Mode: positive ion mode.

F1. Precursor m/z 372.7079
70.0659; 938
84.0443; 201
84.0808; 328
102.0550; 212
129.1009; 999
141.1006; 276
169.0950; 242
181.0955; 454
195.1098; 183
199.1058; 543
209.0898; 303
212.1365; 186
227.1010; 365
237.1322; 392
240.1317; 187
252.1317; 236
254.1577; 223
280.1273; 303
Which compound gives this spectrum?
Small ions: 102.0550 C4H8NO2+, 84.0808 C5H10N+, 84.0443 C4H6NO+, 70.0659 C4H8N+. tR 2.9 min.

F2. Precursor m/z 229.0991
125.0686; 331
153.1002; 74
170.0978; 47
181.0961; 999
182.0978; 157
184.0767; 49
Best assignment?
Tentatively cyclo(methionylpropyl), CSCCC1NC(=O)C2CCCN2C1=O or a related isomer (C10H16N2O2S, [M+H]+). tR 2.4 min.
Candidates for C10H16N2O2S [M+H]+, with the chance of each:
  cyclo(methionylpropyl), CSCCC1NC(=O)C2CCCN2C1=O (0.60)
  not listed (0.40)
Fragment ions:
  170.0978 = C9H16NS+ loss of CHNO2
  181.0961 = C9H13N2O2+ loss of CH4S
  184.0767 = C9H14NOS+ loss of CH3NO

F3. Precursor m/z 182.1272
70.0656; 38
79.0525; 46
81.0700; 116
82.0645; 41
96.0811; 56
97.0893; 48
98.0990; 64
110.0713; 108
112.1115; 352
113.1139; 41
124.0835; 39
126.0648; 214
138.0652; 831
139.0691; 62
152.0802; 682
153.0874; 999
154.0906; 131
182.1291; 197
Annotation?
C9H16N3O+; most likely C9H15N3O as [M+H]+. No structure assigned. tR 2.8 min.
Fragment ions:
  81.0700 = C6H9+
  82.0645 = C5H8N+
  96.0811 = C6H10N+ loss of C3H6N2O
  110.0713 = C5H8N3+ loss of C4H8O
  112.1115 = C7H14N+ loss of C2H2N2O
  126.0648 = C5H8N3O+ loss of C4H8
  138.0652 = C6H8N3O+ loss of C3H8
  152.0802 = C7H10N3O+ loss of C2H6
  182.1291 = C9H16N3O+ (precursor)

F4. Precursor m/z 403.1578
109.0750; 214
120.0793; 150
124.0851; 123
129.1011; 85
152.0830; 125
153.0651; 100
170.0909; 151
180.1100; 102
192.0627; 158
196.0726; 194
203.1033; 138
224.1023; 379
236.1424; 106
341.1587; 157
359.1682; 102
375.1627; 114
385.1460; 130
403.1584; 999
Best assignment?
Losses from the precursor: H2O to 385.1460, CO to 375.1627, CO2 to 359.1682. Formula candidates: C19H23N4O6+ 0.34. tR 2.7 min.

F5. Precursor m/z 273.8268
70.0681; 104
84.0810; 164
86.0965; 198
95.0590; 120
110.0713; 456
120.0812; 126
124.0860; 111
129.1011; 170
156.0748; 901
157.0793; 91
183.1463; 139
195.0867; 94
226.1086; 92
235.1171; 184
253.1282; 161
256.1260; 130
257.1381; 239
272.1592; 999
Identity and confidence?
No confident match or formula. tR 2.8 min.

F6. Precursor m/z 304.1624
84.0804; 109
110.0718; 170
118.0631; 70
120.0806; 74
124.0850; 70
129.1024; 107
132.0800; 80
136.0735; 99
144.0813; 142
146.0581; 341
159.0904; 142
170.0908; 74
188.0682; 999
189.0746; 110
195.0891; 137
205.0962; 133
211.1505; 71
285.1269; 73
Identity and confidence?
Ion formula probably C16H22N3O3+. Likely class: Carboxylic acids and derivatives. tR 2.8 min.
Fragment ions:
  84.0804 = C5H10N+
  110.0718 = C5H8N3+
  120.0806 = C8H10N+
  129.1024 = C6H13N2O+
  132.0800 = C9H10N+
  144.0813 = C10H10N+
  146.0581 = C9H8NO+
  159.0904 = C10H11N2+
  170.0908 = C7H12N3O2+
  205.0962 = C11H13N2O2+ loss of C5H9NO

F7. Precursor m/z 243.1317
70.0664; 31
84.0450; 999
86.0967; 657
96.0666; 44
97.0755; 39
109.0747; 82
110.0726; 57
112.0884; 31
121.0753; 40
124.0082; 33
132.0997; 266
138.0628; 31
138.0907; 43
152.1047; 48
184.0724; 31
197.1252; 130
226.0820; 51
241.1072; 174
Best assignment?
Ion formula probably C11H19N2O4+. Likely class: Carboxylic acids and derivatives. This scan alone may not settle the call. tR 2.9 min.
Fragment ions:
  84.0450 = C4H6NO+
  86.0967 = C5H12N+
  109.0747 = C6H9N2+
  121.0753 = C7H9N2+
  138.0907 = C8H12NO+

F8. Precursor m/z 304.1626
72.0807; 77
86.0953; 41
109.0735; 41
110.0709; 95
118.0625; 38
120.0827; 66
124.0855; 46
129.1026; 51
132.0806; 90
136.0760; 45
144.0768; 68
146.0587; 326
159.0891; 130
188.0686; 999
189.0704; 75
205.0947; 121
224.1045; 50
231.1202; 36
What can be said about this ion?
Tentatively Val-trp, CC(C)C(N)C(=O)NC(Cc1c[nH]c2ccccc12)C(=O)O or a related isomer (C16H21N3O3, [M+H]+). Likely class: Carboxylic acids and derivatives. tR 2.8 min.
Candidates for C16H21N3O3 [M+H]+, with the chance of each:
  Val-trp, CC(C)C(N)C(=O)NC(Cc1c[nH]c2ccccc12)C(=O)O (0.60)
  2-(2-aminopentanoylamino)-3-(1H-indol-3-yl)propanoic acid, CCCC(N)C(=O)NC(Cc1c[nH]c2ccccc12)C(=O)O (0.07)
  tryptophylvaline, CC(C)C(NC(=O)C(N)Cc1c[nH]c2ccccc12)C(=O)O (0.04)
  not listed (0.29)
Fragment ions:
  72.0807 = C4H10N+
  86.0953 = C5H12N+
  110.0709 = C5H8N3+
  124.0855 = C6H10N3+
  129.1026 = C6H13N2O+
  132.0806 = C9H10N+
  136.0760 = C8H10NO+
  144.0768 = C5H10N3O2+
  146.0587 = C9H8NO+
  188.0686 = C11H10NO2+
  205.0947 = C11H13N2O2+ loss of C5H9NO
  224.1045 = C15H14NO+ loss of CH8N2O2

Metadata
Source given for the study: food metagenome
MS platform: maXis
Method: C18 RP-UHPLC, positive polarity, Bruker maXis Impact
Material: spiced, cooked chicken in chicken biryani
Extract: ethanol
Title: GFOP - Food - Plate5 meat
